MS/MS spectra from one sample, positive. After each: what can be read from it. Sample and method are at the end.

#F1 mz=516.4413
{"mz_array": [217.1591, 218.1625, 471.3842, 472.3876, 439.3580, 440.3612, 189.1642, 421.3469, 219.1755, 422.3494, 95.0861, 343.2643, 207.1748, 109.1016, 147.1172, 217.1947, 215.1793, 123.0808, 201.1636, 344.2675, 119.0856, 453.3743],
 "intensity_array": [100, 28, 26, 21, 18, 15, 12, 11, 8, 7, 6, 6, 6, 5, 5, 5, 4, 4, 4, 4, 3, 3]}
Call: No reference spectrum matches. No formula scored well. Fragments with one fitting formula: 109.1016 C8H13+, 95.0861 C7H11+. Eluted at 8.9 min.

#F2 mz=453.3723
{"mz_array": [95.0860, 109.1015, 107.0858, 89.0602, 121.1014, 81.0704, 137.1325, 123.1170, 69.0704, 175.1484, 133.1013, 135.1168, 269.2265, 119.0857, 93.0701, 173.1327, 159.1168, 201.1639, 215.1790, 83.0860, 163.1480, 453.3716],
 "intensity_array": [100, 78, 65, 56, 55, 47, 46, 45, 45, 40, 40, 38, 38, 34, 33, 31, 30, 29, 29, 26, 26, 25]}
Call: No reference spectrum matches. No formula scored well. Fragments with one fitting formula: 173.1327 C13H17+, 163.1480 C12H19+, 137.1325 C10H17+, 123.1170 C9H15+, 119.0857 C9H11+, 109.1015 C8H13+, 107.0858 C8H11+, 95.0860 C7H11+, 93.0701 C7H9+, 89.0602 C4H9O2+, 83.0860 C6H11+, 81.0704 C6H9+, 69.0704 C5H9+. Often a marker: 89.0602 (polyethylene glycol unit); isomers are possible. Eluted at 9.0 min.

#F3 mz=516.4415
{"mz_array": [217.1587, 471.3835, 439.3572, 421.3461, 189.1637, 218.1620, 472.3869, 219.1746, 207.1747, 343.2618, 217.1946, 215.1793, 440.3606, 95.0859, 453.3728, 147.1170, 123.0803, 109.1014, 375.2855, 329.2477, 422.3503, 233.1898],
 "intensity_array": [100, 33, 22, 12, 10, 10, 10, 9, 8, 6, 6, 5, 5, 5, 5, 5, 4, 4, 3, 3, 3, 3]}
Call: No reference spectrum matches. No formula scored well. Eluted at 8.9 min.

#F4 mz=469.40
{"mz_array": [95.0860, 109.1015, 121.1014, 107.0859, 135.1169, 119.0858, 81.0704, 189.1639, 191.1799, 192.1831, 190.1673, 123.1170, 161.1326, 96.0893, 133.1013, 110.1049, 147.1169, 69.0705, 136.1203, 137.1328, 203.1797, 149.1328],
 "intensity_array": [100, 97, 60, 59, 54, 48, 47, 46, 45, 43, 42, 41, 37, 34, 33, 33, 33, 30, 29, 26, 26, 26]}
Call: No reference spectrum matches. No formula scored well. Fragments with one fitting formula: 161.1326 C12H17+, 149.1328 C11H17+, 137.1328 C10H17+, 123.1170 C9H15+, 119.0858 C9H11+, 109.1015 C8H13+, 107.0859 C8H11+, 95.0860 C7H11+, 81.0704 C6H9+, 69.0705 C5H9+. Eluted at 9.0 min.

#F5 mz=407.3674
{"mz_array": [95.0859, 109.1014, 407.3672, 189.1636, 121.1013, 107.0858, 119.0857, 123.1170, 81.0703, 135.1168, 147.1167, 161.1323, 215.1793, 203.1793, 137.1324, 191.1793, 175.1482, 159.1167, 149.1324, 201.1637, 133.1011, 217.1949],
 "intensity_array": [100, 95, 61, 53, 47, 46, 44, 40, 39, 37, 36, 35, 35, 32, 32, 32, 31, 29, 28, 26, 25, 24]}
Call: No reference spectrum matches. No formula scored well. Fragments with one fitting formula: 161.1323 C12H17+, 149.1324 C11H17+, 137.1324 C10H17+, 123.1170 C9H15+, 119.0857 C9H11+, 109.1014 C8H13+, 107.0858 C8H11+, 95.0859 C7H11+, 81.0703 C6H9+. Eluted at 9.0 min.

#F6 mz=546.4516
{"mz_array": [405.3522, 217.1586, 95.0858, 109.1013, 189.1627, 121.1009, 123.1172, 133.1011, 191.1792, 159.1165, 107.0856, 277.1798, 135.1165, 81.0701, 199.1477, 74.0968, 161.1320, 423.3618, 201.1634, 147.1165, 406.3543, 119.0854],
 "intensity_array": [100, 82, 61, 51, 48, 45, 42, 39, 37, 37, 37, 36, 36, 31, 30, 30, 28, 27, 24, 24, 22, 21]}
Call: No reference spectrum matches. No formula scored well. Fragments with one fitting formula: 161.1320 C12H17+, 123.1172 C9H15+, 119.0854 C9H11+, 109.1013 C8H13+, 107.0856 C8H11+, 95.0858 C7H11+, 81.0701 C6H9+, 74.0968 C4H12N+. Eluted at 8.8 min.

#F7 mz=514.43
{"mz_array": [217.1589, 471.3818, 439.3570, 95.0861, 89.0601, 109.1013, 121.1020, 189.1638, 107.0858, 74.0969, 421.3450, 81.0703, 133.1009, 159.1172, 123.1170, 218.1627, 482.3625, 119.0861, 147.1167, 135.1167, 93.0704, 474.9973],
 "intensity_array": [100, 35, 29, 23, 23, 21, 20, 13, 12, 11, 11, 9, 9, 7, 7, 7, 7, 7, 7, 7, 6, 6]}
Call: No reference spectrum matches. No formula scored well. Fragments with one fitting formula: 123.1170 C9H15+, 119.0861 C9H11+, 109.1013 C8H13+, 107.0858 C8H11+, 95.0861 C7H11+, 93.0704 C7H9+, 89.0601 C4H9O2+, 81.0703 C6H9+, 74.0969 C4H12N+. Often a marker: 89.0601 (polyethylene glycol unit); isomers are possible. Eluted at 9.0 min.

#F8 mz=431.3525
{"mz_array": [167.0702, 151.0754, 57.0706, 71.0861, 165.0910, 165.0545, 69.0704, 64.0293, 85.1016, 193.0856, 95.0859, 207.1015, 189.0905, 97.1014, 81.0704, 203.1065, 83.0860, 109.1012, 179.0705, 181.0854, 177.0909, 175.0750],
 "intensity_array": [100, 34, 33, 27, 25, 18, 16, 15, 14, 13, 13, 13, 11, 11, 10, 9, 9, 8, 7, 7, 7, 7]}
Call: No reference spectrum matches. No formula scored well. Fragments with one fitting formula: 109.1012 C8H13+, 97.1014 C7H13+, 95.0859 C7H11+, 85.1016 C6H13+, 83.0860 C6H11+, 81.0704 C6H9+, 71.0861 C5H11+, 69.0704 C5H9+, 57.0706 C4H9+. Eluted at 9.0 min.

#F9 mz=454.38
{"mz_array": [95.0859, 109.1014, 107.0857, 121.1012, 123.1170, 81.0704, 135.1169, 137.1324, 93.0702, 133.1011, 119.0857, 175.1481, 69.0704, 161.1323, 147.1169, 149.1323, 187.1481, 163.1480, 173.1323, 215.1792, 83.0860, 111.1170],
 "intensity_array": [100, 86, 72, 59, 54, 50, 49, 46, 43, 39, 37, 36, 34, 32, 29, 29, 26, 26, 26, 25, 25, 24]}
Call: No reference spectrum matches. No formula scored well. Fragments with one fitting formula: 173.1323 C13H17+, 163.1480 C12H19+, 161.1323 C12H17+, 149.1323 C11H17+, 137.1324 C10H17+, 123.1170 C9H15+, 119.0857 C9H11+, 111.1170 C8H15+, 109.1014 C8H13+, 107.0857 C8H11+, 95.0859 C7H11+, 93.0702 C7H9+, 83.0860 C6H11+, 81.0704 C6H9+, 69.0704 C5H9+. Eluted at 9.0 min.

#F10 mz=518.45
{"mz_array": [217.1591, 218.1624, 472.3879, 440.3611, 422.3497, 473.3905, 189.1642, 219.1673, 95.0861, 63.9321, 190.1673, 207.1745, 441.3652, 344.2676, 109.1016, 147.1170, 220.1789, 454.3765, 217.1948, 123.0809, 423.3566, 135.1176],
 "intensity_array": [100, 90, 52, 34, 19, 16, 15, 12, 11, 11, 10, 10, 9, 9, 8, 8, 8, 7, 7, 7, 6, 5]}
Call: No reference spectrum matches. No formula scored well. Fragments with one fitting formula: 123.0809 C8H11O+, 109.1016 C8H13+, 95.0861 C7H11+. Eluted at 8.9 min.

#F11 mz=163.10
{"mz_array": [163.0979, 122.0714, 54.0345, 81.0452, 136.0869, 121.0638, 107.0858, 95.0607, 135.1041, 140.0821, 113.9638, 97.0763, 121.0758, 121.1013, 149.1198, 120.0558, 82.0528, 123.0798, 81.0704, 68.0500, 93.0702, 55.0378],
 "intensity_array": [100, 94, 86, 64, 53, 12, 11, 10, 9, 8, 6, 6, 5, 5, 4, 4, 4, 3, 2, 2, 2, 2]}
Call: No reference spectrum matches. No formula scored well. Fragments with one fitting formula: 107.0858 C8H11+, 95.0607 C5H7N2+, 81.0452 C4H5N2+, 54.0345 C3H4N+. Eluted at 8.9 min.

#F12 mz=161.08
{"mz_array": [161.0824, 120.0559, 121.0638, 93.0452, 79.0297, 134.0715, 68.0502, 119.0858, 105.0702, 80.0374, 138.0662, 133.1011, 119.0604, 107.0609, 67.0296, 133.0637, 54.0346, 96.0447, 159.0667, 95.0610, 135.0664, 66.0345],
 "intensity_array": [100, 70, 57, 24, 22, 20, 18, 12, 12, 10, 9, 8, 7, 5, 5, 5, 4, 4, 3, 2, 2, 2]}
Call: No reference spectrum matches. No formula scored well. Fragments with one fitting formula: 107.0609 C6H7N2+, 96.0447 C5H6NO+, 93.0452 C5H5N2+, 79.0297 C4H3N2+, 68.0502 C4H6N+, 67.0296 C3H3N2+. Eluted at 9.0 min.

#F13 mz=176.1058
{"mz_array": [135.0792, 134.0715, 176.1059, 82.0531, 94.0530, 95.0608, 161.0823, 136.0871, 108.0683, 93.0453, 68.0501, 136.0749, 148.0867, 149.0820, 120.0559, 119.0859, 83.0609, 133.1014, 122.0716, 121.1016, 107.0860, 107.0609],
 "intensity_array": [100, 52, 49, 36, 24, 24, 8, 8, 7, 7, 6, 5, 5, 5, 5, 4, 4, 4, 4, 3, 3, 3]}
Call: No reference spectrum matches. No formula scored well. Fragments with one fitting formula: 161.0823 C8H9N4+, 149.0820 C7H9N4+, 148.0867 C8H10N3+, 136.0871 C7H10N3+, 134.0715 C7H8N3+, 68.0501 C4H6N+. Eluted at 9.0 min.

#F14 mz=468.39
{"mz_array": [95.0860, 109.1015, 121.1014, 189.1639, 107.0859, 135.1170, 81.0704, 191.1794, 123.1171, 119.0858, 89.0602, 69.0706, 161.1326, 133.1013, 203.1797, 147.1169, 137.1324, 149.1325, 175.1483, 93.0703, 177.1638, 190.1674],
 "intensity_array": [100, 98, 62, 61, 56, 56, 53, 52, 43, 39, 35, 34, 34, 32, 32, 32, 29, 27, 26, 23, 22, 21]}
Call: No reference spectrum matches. No formula scored well. Fragments with one fitting formula: 161.1326 C12H17+, 149.1325 C11H17+, 137.1324 C10H17+, 123.1171 C9H15+, 119.0858 C9H11+, 109.1015 C8H13+, 107.0859 C8H11+, 95.0860 C7H11+, 93.0703 C7H9+, 89.0602 C4H9O2+, 81.0704 C6H9+, 69.0706 C5H9+. Often a marker: 89.0602 (polyethylene glycol unit); isomers are possible. Eluted at 9.0 min.

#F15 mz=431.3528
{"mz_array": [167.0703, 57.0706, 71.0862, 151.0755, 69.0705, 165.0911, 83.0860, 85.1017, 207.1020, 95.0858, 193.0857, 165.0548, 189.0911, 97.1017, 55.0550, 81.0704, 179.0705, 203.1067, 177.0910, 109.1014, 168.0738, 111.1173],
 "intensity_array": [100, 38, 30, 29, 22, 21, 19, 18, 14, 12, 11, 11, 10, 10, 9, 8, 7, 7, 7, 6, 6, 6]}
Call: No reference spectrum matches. No formula scored well. Fragments with one fitting formula: 111.1173 C8H15+, 109.1014 C8H13+, 97.1017 C7H13+, 95.0858 C7H11+, 85.1017 C6H13+, 83.0860 C6H11+, 81.0704 C6H9+, 71.0862 C5H11+, 69.0705 C5H9+. Eluted at 8.9 min.

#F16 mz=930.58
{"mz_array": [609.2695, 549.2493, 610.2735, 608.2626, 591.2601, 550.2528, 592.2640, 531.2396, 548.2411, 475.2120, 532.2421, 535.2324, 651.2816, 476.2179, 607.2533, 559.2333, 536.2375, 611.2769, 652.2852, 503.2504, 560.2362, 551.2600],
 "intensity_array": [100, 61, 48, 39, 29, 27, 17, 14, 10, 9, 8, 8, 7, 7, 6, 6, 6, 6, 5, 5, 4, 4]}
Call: C57H77N4O7+; most likely C57H76N4O7 as [M+H]+. No structure assigned. The selected precursor is its M+1 isotope peak. Estimated probability 0.73. Eluted at 9.0 min.

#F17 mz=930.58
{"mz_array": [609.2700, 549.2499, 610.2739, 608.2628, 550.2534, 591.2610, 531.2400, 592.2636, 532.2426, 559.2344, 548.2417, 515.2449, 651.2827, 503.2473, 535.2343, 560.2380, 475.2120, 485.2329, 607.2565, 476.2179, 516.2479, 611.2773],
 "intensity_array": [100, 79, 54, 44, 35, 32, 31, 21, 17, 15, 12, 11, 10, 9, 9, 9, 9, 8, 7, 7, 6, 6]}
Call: C57H77N4O7+; most likely C57H76N4O7 as [M+H]+. No structure assigned. The selected precursor is its M+1 isotope peak. Estimated probability 0.72. Eluted at 9.0 min.

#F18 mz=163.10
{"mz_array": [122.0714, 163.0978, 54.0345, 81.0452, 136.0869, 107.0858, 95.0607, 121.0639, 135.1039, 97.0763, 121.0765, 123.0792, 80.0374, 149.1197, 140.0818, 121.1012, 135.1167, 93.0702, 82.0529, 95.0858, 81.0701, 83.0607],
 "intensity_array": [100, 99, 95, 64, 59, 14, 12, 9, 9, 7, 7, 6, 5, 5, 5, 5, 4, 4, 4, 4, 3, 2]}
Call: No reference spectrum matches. No formula scored well. Fragments with one fitting formula: 121.0765 C7H9N2+, 107.0858 C8H11+, 95.0607 C5H7N2+, 81.0452 C4H5N2+, 54.0345 C3H4N+. Eluted at 9.0 min.

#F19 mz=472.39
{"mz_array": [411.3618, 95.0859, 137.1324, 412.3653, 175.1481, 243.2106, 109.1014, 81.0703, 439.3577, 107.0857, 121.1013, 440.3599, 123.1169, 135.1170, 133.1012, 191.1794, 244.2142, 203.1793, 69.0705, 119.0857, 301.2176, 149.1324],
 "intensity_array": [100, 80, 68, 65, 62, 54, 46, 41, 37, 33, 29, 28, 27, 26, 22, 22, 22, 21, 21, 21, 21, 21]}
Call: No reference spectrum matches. No formula scored well. Fragments with one fitting formula: 149.1324 C11H17+, 137.1324 C10H17+, 123.1169 C9H15+, 119.0857 C9H11+, 109.1014 C8H13+, 107.0857 C8H11+, 95.0859 C7H11+, 81.0703 C6H9+, 69.0705 C5H9+. Eluted at 8.8 min.

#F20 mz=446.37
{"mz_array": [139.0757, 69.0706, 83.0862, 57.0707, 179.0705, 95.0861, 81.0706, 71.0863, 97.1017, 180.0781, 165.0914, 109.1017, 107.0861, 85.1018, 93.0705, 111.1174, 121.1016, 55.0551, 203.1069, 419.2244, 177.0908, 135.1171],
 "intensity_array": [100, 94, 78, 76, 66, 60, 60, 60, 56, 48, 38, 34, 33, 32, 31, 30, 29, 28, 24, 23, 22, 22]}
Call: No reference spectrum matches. No formula scored well. Fragments with one fitting formula: 165.0914 C10H13O2+, 139.0757 C8H11O2+, 111.1174 C8H15+, 109.1017 C8H13+, 107.0861 C8H11+, 97.1017 C7H13+, 95.0861 C7H11+, 93.0705 C7H9+, 85.1018 C6H13+, 83.0862 C6H11+, 81.0706 C6H9+, 71.0863 C5H11+. Eluted at 8.9 min.

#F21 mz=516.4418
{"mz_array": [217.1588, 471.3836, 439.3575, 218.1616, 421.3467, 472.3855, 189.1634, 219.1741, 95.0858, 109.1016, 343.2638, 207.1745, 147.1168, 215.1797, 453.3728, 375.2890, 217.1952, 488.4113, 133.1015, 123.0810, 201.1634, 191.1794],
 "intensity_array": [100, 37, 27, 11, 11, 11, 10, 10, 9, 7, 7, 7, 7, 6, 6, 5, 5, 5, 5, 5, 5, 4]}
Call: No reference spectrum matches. No formula scored well. Fragments with one fitting formula: 109.1016 C8H13+, 95.0858 C7H11+. Eluted at 9.0 min.

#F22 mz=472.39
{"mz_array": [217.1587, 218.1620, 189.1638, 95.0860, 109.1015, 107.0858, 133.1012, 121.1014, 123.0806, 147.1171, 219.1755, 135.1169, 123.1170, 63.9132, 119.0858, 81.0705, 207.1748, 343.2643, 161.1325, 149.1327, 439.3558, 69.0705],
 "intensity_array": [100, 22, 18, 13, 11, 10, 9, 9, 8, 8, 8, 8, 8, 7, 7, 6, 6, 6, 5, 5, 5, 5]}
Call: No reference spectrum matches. No formula scored well. Fragments with one fitting formula: 161.1325 C12H17+, 149.1327 C11H17+, 123.1170 C9H15+, 123.0806 C8H11O+, 119.0858 C9H11+, 109.1015 C8H13+, 107.0858 C8H11+, 95.0860 C7H11+, 81.0705 C6H9+, 69.0705 C5H9+. Eluted at 9.0 min.

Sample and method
Species: Euphorbiaceae
MS platform: Q-Exactive Plus
Preparation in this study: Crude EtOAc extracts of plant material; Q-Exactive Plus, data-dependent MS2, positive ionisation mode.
Material: plant crude extract
Method: Q-Exactive Plus, ddMS2, positive mode
Extract: ethyl acetate
Setting: New Caledonia
Study: New Caledonian Euphorbiaceae part1
Repository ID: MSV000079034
